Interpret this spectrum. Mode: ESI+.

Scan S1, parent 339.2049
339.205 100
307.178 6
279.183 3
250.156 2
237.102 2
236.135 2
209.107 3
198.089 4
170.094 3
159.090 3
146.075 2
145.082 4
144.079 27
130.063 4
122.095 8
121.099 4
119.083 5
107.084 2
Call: Mass differences fit CH4O to 307.178, C2H4O2 to 279.183. Assigned ions: 307.178 C20H23N2O+, 122.095 C8H12N+. [M+H]+ of C21H26N2O2, probably Coronaridine, CCC1CC2CN3CCc4c([nH]c5ccccc45)C(C(=O)OC)(C2)C13.

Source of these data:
Study design: A reference library of tandem mass spectra of 172 purified monoterpene indole alkaloids was recorded on an LC-ESI-QTOF instrument. Each run is one pure compound, and the library is used for dereplication and molecular networking. There is no experimental group comparison.
Preparation in this study: Each purified alkaloid diluted to 1 mg/mL in methanol; Agilent 1260 HPLC with 6530 ESI-Q-TOF, positive mode, Sunfire C18 column, water/methanol gradient with 0.1% formic acid, MS/MS at 30, 50 and 70 eV.
Material: pure compound standard: Coronaridine
Extract: methanol
Method: LC-ESI-QTOF positive mode, C18, MS/MS 30/50/70 eV
Run type: standard
Title: MetaboLights MTBLS142 - GNPS Collected tandem mass spectrometry data on monoterpene indole alkaloids from natural product chemistry research
Tags: GNPS Metabolomics MetaboLights
